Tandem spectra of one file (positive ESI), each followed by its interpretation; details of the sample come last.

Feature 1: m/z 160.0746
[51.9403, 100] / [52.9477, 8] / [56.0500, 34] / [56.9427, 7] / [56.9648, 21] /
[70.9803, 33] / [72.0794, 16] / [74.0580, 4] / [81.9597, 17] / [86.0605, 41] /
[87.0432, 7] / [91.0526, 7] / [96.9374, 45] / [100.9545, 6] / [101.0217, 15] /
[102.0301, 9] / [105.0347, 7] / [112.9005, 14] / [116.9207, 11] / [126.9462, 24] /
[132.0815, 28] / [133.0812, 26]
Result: Best ion formula, uncertain: C10H10NO+. The call may need more than this one scan. Much of the strong signal is not assigned to this ion. Observed at 270 s.

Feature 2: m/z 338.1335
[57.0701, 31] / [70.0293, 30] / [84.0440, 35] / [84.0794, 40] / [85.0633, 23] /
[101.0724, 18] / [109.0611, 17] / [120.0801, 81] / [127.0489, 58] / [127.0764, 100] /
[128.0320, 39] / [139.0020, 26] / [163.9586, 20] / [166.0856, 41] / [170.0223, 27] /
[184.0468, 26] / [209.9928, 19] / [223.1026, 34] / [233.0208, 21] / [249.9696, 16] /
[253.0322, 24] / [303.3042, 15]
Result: Best ion formula, uncertain: C15H20N3O6+. Observed at 262 s.
Ranked candidates for C15H19N3O6 [M+H]+: Gly-Asp-Phe, NCC(=O)NC(CC(=O)O)C(=O)NC(Cc1ccccc1)C(=O)O: 18%; Asp-Gly-Phe, NC(CC(=O)O)C(=O)NCC(=O)NC(Cc1ccccc1)C(=O)O: 7%; other: 75%
Peak formulas, by exact mass: 253.0322 C9H7N3O6+•; 184.0468 C7H8N2O4+•; 166.0856 C9H12NO2+ loss of C6H8N2O4; 127.0764 C7H11O2+; 127.0489 C5H7N2O2+; 120.0801 C8H10N+; 109.0611 C2H9N2O3+; 84.0440 C4H6NO+; 70.0293 C3H4NO+; 57.0701 C4H9+

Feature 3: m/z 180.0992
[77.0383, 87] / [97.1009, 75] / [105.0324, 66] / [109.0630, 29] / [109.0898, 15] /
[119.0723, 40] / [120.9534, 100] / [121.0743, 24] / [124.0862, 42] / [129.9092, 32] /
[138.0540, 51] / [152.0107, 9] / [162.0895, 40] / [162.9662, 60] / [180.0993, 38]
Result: Best ion formula, uncertain: C8H15NNaO2+. Another ion of the same compound would help confirm this. Observed at 268 s.

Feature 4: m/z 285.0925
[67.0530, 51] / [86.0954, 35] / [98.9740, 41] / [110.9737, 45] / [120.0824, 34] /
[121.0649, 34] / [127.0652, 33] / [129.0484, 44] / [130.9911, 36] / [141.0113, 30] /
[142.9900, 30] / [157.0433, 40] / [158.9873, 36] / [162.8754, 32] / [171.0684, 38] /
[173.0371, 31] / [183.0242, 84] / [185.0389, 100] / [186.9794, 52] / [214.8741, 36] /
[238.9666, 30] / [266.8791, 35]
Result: No confident formula. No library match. Observed at 275 s.

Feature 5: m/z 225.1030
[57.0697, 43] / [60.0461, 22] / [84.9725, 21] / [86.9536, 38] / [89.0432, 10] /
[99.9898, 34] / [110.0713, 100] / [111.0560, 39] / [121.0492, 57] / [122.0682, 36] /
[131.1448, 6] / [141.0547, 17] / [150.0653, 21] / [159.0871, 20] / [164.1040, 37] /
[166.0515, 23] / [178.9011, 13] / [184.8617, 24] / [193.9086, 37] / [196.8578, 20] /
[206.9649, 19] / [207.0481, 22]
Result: By mass alone: 57.0697 C4H9+. No confident formula. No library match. Observed at 246 s.

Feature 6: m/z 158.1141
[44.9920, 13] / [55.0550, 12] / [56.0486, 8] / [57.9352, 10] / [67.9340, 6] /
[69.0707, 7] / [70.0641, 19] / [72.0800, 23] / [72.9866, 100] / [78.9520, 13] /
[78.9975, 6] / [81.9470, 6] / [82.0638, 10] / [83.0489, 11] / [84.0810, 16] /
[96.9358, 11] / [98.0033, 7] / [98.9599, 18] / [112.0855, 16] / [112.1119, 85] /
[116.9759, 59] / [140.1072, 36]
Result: No confident formula. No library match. Observed at 264 s.

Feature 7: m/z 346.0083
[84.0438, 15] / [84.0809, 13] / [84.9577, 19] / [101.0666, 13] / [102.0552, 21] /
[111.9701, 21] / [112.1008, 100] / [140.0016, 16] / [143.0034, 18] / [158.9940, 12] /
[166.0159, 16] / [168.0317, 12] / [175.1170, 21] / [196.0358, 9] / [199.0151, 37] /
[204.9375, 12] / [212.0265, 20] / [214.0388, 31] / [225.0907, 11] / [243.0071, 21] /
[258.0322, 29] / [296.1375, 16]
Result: By mass alone: 102.0552 C4H8NO2+, 84.0809 C5H10N+, 84.0438 C4H6NO+. No confident formula. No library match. Observed at 252 s.

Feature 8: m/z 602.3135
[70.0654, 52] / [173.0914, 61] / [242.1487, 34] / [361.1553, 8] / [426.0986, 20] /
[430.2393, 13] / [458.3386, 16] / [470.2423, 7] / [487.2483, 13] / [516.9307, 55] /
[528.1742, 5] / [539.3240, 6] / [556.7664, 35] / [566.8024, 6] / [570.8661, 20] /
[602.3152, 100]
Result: By mass alone: 173.0914 C7H13N2O3+, 70.0654 C4H8N+. No confident formula. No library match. Observed at 256 s.

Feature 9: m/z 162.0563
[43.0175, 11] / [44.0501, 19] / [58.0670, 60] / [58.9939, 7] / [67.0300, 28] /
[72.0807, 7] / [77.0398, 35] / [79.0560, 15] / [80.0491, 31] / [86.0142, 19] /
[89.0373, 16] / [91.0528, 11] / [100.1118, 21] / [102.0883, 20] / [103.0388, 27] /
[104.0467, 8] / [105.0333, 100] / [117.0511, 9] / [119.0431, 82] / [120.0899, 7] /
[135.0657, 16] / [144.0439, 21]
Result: By mass alone: 80.0491 C5H6N+, 72.0807 C4H10N+, 67.0300 C3H3N2+, 43.0175 C2H3O+. No confident formula. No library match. Observed at 272 s.

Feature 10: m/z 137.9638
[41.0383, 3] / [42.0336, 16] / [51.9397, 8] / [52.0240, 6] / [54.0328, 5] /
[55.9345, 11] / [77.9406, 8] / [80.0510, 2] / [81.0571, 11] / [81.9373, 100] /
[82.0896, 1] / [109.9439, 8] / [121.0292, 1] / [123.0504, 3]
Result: Reads as inorganic or metal-containing ion. Observed at 268 s.

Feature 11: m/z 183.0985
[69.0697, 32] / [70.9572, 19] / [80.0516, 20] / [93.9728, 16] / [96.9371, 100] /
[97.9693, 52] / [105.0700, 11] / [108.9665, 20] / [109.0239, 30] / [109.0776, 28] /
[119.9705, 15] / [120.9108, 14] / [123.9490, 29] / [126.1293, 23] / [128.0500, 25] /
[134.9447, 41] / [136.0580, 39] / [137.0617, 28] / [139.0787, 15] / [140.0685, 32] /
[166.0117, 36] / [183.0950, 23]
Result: By mass alone: 69.0697 C5H9+. No confident formula. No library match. Observed at 262 s.

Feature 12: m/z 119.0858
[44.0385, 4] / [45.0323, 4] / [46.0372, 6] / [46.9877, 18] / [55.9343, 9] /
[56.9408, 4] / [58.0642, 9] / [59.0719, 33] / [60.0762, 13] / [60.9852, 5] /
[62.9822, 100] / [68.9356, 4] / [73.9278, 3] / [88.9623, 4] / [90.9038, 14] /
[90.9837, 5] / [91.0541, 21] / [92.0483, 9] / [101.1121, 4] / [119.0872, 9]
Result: Best ion formula, uncertain: C9H11+. Possibly formed in the source. Much of the strong signal is not assigned to this ion. Observed at 252 s.

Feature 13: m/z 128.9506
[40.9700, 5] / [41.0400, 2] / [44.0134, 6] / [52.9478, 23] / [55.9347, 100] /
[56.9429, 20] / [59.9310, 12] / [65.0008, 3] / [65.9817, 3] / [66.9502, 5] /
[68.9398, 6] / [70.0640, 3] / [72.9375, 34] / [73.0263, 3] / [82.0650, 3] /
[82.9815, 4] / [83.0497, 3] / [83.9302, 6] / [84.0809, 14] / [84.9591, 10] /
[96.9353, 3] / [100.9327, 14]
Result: Reads as inorganic or metal-containing ion. Observed at 254 s.

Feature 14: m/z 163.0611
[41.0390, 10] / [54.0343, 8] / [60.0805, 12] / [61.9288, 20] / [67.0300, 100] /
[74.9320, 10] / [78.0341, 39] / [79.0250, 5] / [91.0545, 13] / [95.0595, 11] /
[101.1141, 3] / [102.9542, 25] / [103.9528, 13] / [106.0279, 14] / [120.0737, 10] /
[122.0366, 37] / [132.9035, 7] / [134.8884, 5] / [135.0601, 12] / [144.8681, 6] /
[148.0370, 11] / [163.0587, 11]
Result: By mass alone: 91.0545 C7H7+, 78.0341 C5H4N+, 67.0300 C3H3N2+, 60.0805 C3H10N+, 54.0343 C3H4N+, 41.0390 C3H5+. No confident formula. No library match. Observed at 248 s.

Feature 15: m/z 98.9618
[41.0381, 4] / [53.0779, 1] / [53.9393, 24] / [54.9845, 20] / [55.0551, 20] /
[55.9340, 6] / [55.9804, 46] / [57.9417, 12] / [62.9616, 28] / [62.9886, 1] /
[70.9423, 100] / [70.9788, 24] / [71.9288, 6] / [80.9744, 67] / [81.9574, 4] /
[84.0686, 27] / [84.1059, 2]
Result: Reads as inorganic or metal-containing ion. Observed at 267 s.

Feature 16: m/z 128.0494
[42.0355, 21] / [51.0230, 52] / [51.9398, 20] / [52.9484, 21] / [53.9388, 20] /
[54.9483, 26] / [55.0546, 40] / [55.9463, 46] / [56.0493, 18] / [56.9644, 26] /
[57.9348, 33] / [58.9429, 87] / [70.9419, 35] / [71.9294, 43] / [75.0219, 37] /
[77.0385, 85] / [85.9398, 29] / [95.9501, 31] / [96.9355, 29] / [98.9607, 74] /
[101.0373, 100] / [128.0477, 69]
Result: Losses from the precursor: HCN to 101.0373. No confident formula. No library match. Observed at 269 s.

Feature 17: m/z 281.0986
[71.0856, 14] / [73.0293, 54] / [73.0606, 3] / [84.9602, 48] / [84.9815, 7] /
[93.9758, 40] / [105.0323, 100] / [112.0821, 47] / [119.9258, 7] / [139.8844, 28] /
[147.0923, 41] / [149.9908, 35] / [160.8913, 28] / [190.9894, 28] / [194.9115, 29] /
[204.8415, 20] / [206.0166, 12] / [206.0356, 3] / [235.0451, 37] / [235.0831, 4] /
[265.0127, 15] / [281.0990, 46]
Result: By mass alone: 73.0293 C3H5O2+, 71.0856 C5H11+. No confident formula. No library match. Observed at 276 s.

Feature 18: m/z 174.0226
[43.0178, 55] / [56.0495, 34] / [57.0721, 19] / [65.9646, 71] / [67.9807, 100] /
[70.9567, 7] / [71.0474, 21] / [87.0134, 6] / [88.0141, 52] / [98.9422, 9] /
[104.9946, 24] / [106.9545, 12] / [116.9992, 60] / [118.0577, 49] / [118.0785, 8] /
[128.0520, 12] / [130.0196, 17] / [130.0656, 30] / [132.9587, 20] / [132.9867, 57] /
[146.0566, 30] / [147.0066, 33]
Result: By mass alone: 56.0495 C3H6N+, 43.0178 C2H3O+. No confident formula. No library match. Observed at 272 s.

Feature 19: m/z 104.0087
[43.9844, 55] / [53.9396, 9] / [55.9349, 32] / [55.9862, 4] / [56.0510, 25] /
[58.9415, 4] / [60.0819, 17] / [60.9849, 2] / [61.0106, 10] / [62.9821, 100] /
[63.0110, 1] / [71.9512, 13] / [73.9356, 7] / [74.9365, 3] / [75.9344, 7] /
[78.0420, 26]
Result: Reads as inorganic or metal-containing ion. Observed at 254 s.

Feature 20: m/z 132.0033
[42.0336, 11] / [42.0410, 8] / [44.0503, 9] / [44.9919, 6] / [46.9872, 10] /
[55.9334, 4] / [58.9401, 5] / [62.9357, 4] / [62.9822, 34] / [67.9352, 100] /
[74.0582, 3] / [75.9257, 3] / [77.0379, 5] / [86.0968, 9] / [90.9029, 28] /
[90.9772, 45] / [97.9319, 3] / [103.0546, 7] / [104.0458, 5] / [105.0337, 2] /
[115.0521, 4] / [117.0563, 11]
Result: No confident formula. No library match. Observed at 258 s.

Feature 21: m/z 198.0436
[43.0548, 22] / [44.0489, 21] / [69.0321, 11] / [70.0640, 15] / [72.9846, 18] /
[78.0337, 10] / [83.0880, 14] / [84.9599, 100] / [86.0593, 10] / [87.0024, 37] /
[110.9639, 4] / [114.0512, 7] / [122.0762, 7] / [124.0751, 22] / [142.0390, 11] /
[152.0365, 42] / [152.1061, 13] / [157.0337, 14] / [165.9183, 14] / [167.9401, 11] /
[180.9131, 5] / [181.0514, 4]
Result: By mass alone: 86.0593 C4H8NO+, 78.0337 C5H4N+, 70.0640 C4H8N+, 44.0489 C2H6N+, 43.0548 C3H7+. No confident formula. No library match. Observed at 264 s.

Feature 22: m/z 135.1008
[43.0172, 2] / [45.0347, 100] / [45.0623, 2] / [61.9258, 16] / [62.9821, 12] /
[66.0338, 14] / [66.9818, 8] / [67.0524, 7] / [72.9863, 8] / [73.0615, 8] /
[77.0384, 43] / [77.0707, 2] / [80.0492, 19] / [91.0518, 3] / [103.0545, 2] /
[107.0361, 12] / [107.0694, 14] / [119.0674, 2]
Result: Losses from the precursor: C2H4 to 107.0694. By mass alone: 107.0694 C4H11O3+, 45.0347 C2H5O+. No confident formula. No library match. Observed at 255 s.

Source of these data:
Sample origin: Homo sapiens
Instrument: 6545 Q-TOF LC/MS
Study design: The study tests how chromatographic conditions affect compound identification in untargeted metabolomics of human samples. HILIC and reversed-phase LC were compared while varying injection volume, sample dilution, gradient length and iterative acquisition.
Dose: 5 uL injection
Method: reversed-phase LC
Dataset: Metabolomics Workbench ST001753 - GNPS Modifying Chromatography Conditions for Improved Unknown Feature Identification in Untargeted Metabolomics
Keywords: GNPS
Repository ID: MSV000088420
